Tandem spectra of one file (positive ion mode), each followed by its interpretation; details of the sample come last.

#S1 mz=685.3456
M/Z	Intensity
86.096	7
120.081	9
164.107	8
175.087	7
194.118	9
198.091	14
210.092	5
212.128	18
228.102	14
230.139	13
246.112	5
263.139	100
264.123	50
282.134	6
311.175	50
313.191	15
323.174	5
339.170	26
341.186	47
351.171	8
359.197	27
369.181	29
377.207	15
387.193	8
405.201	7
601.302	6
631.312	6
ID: Small ions: 120.081 C8H10N+, 86.096 C5H12N+. It comes off at 3.0 min.

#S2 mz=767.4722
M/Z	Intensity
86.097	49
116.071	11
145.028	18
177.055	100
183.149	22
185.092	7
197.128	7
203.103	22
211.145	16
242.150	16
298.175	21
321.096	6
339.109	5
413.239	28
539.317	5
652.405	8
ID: Small ions: 116.071 C5H10NO2+, 86.097 C5H12N+. It comes off at 3.0 min.

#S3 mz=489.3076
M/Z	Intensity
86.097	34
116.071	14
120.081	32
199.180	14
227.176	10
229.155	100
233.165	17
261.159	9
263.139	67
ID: Best ion formula, uncertain: C26H41N4O5+. It comes off at 3.0 min.
Peaks:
  86.097 = C5H12N+
  116.071 = C5H10NO2+
  120.081 = C8H10N+
  199.180 = C11H23N2O+
  227.176 = C12H23N2O2+
  229.155 = C11H21N2O3+
  233.165 = C14H21N2O+
  261.159 = C15H21N2O2+
  263.139 = C14H19N2O3+

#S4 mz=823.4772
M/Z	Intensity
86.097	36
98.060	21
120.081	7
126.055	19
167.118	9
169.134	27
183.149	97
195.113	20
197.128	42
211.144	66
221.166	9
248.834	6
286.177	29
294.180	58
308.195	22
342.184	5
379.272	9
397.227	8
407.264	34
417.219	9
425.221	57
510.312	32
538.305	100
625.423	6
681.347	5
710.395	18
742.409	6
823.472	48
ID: Small ions: 167.118 C9H15N2O+, 120.081 C8H10N+, 86.097 C5H12N+. It comes off at 2.9 min.

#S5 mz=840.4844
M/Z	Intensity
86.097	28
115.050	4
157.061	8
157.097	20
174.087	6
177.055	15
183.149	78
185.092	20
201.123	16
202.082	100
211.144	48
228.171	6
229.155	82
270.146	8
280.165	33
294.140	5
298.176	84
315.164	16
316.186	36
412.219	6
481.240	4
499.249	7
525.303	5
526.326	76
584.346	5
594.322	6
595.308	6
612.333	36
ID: C38H66N9O12+; most likely C38H65N9O12 as [M+H]+. No structure assigned. It comes off at 2.8 min.
Peaks:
  86.097 = C5H12N+
  115.050 = C4H7N2O2+
  157.061 = C6H9N2O3+
  157.097 = C7H13N2O2+
  174.087 = C6H12N3O3+
  177.055 = C10H9O3+
  183.149 = C10H19N2O+
  185.092 = C8H13N2O3+
  201.123 = C9H17N2O3+
  202.082 = C7H12N3O4+
  211.144 = C11H19N2O2+
  228.171 = C11H22N3O2+
  229.155 = C11H21N2O3+
  280.165 = C14H22N3O3+
  294.140 = C9H20N5O6+
  315.164 = C12H27O9+

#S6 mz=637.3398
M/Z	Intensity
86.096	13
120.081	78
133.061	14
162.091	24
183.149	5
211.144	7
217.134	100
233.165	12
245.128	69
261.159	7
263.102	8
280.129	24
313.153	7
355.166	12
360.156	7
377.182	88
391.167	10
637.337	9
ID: Small ions: 120.081 C8H10N+, 86.096 C5H12N+. It comes off at 2.9 min.

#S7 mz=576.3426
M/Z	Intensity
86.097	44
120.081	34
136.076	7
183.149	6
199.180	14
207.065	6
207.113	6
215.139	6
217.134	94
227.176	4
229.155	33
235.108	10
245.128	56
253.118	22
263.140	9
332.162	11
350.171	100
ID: Small ions: 120.081 C8H10N+, 86.097 C5H12N+. It comes off at 2.9 min.

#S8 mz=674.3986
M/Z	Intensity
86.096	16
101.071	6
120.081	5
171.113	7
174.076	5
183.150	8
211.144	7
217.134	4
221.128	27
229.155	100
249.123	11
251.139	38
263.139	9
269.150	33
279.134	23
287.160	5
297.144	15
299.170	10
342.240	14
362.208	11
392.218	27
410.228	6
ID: Small ions: 101.071 C4H9N2O+, 86.096 C5H12N+. It comes off at 3.0 min.

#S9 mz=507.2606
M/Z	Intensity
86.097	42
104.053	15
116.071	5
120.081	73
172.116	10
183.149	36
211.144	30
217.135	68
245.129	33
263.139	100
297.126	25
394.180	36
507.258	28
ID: Small ions: 120.081 C8H10N+, 116.071 C5H10NO2+, 86.097 C5H12N+. It comes off at 2.9 min.

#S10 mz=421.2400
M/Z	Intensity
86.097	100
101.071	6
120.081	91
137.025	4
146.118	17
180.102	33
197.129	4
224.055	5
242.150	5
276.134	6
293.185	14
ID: Small ions: 146.118 C7H16NO2+, 120.081 C8H10N+, 101.071 C4H9N2O+, 86.097 C5H12N+. Ranked ion formulas (unconfirmed): C16H33N6O7+ 0.10. It comes off at 3.0 min.

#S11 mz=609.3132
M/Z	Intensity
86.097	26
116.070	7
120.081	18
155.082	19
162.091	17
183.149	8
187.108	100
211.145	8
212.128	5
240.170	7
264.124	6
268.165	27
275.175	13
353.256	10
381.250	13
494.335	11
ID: C29H45N4O10+; most likely C29H44N4O10 as [M+H]+. No structure assigned. It comes off at 2.9 min.
Peaks:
  86.097 = C5H12N+
  116.070 = C5H10NO2+
  120.081 = C8H10N+
  155.082 = C7H11N2O2+
  162.091 = C10H12NO+
  183.149 = C10H19N2O+
  187.108 = C8H15N2O3+
  211.145 = C11H19N2O2+
  212.128 = C11H18NO3+
  240.170 = C12H22N3O2+
  264.124 = C14H18NO4+
  268.165 = C13H22N3O3+
  275.175 = C16H23N2O2+
  353.256 = C18H33N4O3+

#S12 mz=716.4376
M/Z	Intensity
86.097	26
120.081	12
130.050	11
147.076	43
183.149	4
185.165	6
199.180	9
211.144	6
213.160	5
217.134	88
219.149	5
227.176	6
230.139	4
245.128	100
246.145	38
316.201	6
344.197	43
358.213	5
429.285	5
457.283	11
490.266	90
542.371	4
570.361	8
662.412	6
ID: C36H58N7O8+; most likely C36H57N7O8 as [M+H]+. No structure assigned. Class: Polypeptides. It comes off at 3.0 min.
Peaks:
  86.097 = C5H12N+
  120.081 = C8H10N+
  130.050 = C5H8NO3+
  147.076 = C5H11N2O3+
  183.149 = C10H19N2O+
  185.165 = C10H21N2O+
  199.180 = C11H23N2O+
  211.144 = C11H19N2O2+
  213.160 = C11H21N2O2+
  217.134 = C13H17N2O+
  219.149 = C13H19N2O+
  227.176 = C12H23N2O2+
  245.128 = C14H17N2O2+
  246.145 = C10H20N3O4+
  316.201 = C18H26N3O2+
  344.197 = C19H26N3O3+
  358.213 = C20H28N3O3+
  457.283 = C25H37N4O4+
  490.266 = C24H36N5O6+
  570.361 = C26H48N7O7+ (loss of C10H10O)
  662.412 = C34H56N5O8+ (loss of C2H2N2)

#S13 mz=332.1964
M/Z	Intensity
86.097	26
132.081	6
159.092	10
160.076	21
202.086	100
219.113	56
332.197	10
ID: Tentatively COC(=O)C(Cc1c[nH]c2ccccc12)NC(=O)C(N)CC(C)C or a related isomer (C18H25N3O3, [M+H]+). Class: Carboxylic acids and derivatives. It comes off at 3.0 min.
Peaks:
  86.097 = C5H12N+
  132.081 = C9H10N+
  159.092 = C10H11N2+ (loss of C8H15NO3)
  160.076 = C10H10NO+ (loss of C8H16N2O2)
  202.086 = C12H12NO2+ (loss of C6H14N2O)
  219.113 = C12H15N2O2+ (loss of C6H11NO)
  332.197 = C18H26N3O3+ (precursor)
Possible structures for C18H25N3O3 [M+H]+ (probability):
  COC(=O)C(Cc1c[nH]c2ccccc12)NC(=O)C(N)CC(C)C, p=61%
  CCC(C)C(N)C(=O)NC(Cc1c[nH]c2ccccc12)C(=O)OC, p=18%
  not listed, p=21%

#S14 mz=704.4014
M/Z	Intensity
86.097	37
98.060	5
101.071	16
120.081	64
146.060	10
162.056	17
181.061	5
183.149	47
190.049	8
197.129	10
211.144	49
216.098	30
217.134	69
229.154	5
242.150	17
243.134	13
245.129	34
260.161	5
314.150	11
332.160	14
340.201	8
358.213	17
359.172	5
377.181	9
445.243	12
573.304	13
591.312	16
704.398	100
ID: Small ions: 120.081 C8H10N+, 101.071 C4H9N2O+, 86.097 C5H12N+. It comes off at 2.9 min.

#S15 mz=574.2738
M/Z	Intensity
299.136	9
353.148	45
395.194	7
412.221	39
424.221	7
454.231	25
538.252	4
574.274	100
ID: Neutral losses: C6H10O5 to 412.221. Ranked ion formulas (unconfirmed): C29H40N3O9+ 0.09. It comes off at 2.9 min.

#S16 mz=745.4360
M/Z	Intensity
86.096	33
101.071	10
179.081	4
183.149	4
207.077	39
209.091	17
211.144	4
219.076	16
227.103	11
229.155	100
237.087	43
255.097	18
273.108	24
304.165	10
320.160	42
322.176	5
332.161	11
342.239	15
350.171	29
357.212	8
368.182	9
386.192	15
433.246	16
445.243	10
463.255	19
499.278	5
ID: Small ions: 101.071 C4H9N2O+, 86.096 C5H12N+. It comes off at 3.0 min.

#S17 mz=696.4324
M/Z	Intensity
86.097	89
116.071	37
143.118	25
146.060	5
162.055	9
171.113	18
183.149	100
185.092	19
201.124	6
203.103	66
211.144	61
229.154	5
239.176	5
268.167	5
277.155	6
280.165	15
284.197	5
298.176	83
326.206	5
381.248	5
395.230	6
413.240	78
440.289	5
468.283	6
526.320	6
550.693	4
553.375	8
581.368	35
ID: Small ions: 116.071 C5H10NO2+, 86.097 C5H12N+. It comes off at 3.0 min.

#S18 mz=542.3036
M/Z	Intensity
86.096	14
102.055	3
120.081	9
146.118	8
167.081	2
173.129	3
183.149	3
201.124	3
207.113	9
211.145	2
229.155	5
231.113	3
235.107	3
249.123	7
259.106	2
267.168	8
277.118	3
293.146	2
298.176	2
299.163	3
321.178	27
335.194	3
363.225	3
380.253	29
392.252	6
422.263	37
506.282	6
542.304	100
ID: Ion formula C24H45N3NaO9+; adduct and structure open. This scan alone may not settle the call. It comes off at 2.9 min.
Peaks:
  86.096 = C5H12N+
  102.055 = C4H8NO2+
  120.081 = C8H10N+
  146.118 = C7H16NO2+
  167.081 = C8H11N2O2+
  173.129 = C8H17N2O2+
  183.149 = C10H19N2O+
  201.124 = C9H17N2O3+
  207.113 = C11H15N2O2+
  231.113 = C13H15N2O2+
  235.107 = C12H15N2O3+
  249.123 = C13H17N2O3+
  267.168 = C12H24N2NaO3+
  293.146 = C13H22N2NaO4+
  298.176 = C14H24N3O4+
  321.178 = C15H26N2NaO4+
  335.194 = C16H28N2NaO4+
  363.225 = C18H32N2NaO4+ (loss of C6H13NO5)
  380.253 = C18H35N3NaO4+ (loss of C6H10O5)
  542.304 = C24H45N3NaO9+ (precursor)

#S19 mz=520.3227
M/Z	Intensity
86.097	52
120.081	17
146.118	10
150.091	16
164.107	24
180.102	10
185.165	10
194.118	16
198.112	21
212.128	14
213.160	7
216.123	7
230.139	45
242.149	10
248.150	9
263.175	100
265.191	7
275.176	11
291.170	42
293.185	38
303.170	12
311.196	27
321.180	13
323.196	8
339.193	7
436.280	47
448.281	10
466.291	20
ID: Best ion formula, uncertain: C24H46N3O9+. This ion alone may not settle the call. It comes off at 2.9 min.
Peaks:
  86.097 = C5H12N+
  120.081 = C8H10N+
  146.118 = C7H16NO2+
  150.091 = C9H12NO+
  164.107 = C10H14NO+
  180.102 = C10H14NO2+
  185.165 = C10H21N2O+
  194.118 = C11H16NO2+
  198.112 = C10H16NO3+
  212.128 = C11H18NO3+
  213.160 = C11H21N2O2+
  216.123 = C10H18NO4+
  230.139 = C11H20NO4+
  242.149 = C11H20N3O3+
  248.150 = C11H22NO5+
  263.175 = C15H23N2O2+
  265.191 = C15H25N2O2+
  275.176 = C16H23N2O2+
  311.196 = C16H27N2O4+
  436.280 = C23H38N3O5+ (loss of CH8O4)
  448.281 = C24H38N3O5+ (loss of H8O4)
  466.291 = C24H40N3O6+ (loss of 3 H2O)

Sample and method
Organism: Zea mays
MS platform: Q-Exactive
Preparation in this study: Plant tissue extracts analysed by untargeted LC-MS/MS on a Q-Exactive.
This injection: material: seed; time: time point T4; treatment: uninoculated control
Study: Corn Time Laps II
MassIVE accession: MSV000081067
